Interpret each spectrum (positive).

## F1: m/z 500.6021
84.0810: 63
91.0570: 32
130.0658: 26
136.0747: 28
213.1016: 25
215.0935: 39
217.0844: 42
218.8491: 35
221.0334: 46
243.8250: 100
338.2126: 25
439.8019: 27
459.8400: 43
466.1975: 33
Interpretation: Unassigned. The spectrum may be mixed. Observed at 3.0 min. CE 15.

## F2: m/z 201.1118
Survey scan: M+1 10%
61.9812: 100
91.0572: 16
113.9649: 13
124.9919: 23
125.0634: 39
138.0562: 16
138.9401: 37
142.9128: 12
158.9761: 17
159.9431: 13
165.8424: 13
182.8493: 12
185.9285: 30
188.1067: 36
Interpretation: Unassigned. Observed at 3.1 min. CE 15.

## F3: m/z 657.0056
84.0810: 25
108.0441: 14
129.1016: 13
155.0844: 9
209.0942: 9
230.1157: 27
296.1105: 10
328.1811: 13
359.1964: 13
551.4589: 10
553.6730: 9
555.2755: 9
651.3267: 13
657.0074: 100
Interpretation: Not annotated. The spectrum may be mixed. Observed at 3.2 min. CE 15.

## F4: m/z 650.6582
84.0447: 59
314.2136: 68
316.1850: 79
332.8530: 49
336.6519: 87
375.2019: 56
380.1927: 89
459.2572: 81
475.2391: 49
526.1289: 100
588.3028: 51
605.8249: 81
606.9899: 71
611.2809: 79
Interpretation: Unassigned. The spectrum may be mixed. Observed at 3.3 min. CE 15.

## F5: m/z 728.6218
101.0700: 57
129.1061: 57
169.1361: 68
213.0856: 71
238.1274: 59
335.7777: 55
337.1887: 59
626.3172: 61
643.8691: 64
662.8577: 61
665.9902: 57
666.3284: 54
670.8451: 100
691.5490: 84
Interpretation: Not annotated. The spectrum may be mixed. Observed at 3.5 min. CE 15.

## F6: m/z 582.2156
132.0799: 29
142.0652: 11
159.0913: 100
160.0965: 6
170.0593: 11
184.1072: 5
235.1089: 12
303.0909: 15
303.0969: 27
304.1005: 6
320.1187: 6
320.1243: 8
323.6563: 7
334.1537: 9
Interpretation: Ion formula probably C26H31F3N5O7+. The spectrum may be mixed. Observed at 3.6 min. CE 15.
Peaks:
m/z 159.0913 C10H11N2+
m/z 142.0652 C10H8N+
m/z 132.0799 C9H10N+

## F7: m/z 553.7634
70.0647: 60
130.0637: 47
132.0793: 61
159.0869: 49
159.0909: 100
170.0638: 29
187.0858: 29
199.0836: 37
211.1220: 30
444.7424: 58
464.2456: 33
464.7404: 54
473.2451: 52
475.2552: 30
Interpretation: Not annotated. The spectrum may be mixed. Observed at 3.8 min. CE 15.

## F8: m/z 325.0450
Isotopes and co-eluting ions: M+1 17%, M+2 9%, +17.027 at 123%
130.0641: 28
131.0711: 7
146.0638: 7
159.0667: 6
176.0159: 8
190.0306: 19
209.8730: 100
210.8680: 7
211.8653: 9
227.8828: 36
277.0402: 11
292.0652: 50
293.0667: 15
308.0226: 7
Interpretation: Ion formula probably C17H13N2OS2+. Another ion of the same compound would help confirm this. Some main peaks are unassigned, so the spectrum may be mixed. Observed at 3.9 min. CE 15.

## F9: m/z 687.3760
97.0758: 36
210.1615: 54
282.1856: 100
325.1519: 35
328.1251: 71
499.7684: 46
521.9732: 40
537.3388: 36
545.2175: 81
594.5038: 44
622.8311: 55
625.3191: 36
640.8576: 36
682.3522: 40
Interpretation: Not annotated. The spectrum may be mixed. Observed at 4.0 min. CE 15.

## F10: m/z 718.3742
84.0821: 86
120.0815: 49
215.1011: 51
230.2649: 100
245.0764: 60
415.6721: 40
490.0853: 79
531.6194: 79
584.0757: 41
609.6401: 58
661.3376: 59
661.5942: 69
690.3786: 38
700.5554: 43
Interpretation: Unassigned. The spectrum may be mixed. Observed at 4.1 min. CE 15.

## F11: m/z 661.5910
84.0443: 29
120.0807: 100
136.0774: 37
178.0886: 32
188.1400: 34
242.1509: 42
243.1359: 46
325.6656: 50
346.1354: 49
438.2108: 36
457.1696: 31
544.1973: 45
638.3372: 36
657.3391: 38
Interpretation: No confident match or formula. The spectrum may be mixed. Observed at 4.2 min. CE 15.

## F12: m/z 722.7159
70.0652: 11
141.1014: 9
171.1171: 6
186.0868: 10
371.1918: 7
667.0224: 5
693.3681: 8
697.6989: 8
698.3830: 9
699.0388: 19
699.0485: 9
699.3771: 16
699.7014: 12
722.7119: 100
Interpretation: Likely multiply charged ion. Another ion of the same compound would help confirm this. The spectrum may be mixed. Observed at 4.3 min. CE 15.

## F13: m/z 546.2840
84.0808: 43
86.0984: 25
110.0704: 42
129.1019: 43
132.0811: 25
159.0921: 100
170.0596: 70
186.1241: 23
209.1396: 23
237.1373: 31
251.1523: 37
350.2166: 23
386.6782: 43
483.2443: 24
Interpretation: Unknown. The spectrum may be mixed. Observed at 4.3 min. CE 15.

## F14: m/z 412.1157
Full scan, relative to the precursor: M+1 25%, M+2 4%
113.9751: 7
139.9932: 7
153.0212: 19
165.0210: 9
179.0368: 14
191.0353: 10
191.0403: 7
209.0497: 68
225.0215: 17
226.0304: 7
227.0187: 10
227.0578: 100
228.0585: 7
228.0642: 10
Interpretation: Formula candidates: C17H22N3O7S+ 0.33. Observed at 4.5 min. CE 15.

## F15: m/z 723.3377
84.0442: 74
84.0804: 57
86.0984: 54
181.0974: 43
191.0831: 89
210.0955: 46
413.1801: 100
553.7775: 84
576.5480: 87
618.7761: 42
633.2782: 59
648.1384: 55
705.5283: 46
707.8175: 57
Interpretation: Unassigned. The spectrum may be mixed. Observed at 4.9 min. CE 15.

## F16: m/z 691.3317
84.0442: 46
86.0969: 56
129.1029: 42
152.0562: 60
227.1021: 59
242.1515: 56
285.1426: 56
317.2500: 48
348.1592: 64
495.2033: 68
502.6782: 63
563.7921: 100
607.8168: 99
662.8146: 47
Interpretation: No confident match or formula. The spectrum may be mixed. Observed at 5.3 min. CE 15.

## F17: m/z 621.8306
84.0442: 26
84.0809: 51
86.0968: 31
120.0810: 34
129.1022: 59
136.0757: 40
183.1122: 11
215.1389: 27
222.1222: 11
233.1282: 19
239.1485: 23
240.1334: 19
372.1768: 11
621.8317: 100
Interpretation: Not annotated. The spectrum may be mixed. Observed at 5.7 min. CE 15.

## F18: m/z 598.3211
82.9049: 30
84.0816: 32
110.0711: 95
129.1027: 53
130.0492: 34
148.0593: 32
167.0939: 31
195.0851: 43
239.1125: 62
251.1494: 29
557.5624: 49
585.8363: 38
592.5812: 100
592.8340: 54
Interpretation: Not annotated. The spectrum may be mixed. Observed at 5.8 min. CE 15.

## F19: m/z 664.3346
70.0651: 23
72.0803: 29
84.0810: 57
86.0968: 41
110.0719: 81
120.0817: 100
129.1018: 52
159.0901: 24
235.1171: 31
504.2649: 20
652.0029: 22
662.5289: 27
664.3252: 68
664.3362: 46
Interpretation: No confident match or formula. The spectrum may be mixed. Observed at 5.9 min. CE 15.

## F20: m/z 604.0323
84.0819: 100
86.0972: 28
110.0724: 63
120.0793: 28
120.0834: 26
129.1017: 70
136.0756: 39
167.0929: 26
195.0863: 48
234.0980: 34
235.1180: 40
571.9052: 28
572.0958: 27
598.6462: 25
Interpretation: Not annotated. The spectrum may be mixed. Observed at 5.9 min. CE 15.

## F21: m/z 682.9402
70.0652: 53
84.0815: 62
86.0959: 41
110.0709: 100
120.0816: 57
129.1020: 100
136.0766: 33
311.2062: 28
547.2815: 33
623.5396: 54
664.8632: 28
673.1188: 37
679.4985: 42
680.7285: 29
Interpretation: Unknown. The spectrum may be mixed. Observed at 5.9 min. CE 15.

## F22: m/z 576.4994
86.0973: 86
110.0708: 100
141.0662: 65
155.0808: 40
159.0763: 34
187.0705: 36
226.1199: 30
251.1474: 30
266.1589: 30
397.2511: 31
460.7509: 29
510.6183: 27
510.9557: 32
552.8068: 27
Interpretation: No confident match or formula. The spectrum may be mixed. Observed at 6.1 min. CE 15.

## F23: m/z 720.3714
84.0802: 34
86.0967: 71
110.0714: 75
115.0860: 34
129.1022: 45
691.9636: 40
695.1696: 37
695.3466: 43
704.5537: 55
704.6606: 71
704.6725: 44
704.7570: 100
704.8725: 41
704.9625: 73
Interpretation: Unknown. The spectrum may be mixed. Observed at 6.1 min. CE 15.

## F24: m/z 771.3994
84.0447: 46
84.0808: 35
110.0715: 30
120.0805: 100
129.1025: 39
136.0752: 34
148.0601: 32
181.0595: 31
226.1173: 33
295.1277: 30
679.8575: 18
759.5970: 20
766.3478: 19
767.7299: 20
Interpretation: Unknown. The spectrum may be mixed. Observed at 6.1 min. CE 15.

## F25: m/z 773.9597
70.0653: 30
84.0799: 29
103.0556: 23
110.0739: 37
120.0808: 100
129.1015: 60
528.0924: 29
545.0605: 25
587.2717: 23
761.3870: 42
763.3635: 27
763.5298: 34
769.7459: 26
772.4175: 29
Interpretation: Not annotated. The spectrum may be mixed. Observed at 6.1 min. CE 15.

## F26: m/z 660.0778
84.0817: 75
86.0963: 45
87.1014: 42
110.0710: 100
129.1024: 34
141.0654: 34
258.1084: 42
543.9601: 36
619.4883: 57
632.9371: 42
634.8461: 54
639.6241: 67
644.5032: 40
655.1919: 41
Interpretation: Not annotated. The spectrum may be mixed. Observed at 6.1 min. CE 15.

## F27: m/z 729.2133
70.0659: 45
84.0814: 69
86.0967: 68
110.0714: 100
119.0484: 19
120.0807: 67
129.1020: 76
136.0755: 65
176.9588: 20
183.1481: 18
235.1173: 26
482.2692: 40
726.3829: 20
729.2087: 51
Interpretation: No annotation. The spectrum may be mixed. Observed at 6.3 min. CE 15.

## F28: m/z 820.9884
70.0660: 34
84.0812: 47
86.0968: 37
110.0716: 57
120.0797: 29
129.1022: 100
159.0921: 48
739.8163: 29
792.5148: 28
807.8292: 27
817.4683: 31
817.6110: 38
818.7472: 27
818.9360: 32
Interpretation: Unassigned. The spectrum may be mixed. Observed at 6.3 min. CE 15.

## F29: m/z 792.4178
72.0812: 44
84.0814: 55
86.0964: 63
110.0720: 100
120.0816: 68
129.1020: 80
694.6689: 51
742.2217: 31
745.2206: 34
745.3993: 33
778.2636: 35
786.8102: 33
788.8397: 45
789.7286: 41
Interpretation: Not annotated. The spectrum may be mixed. Observed at 6.4 min. CE 15.

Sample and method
Acquired on: Waters SYNAPT G2-S
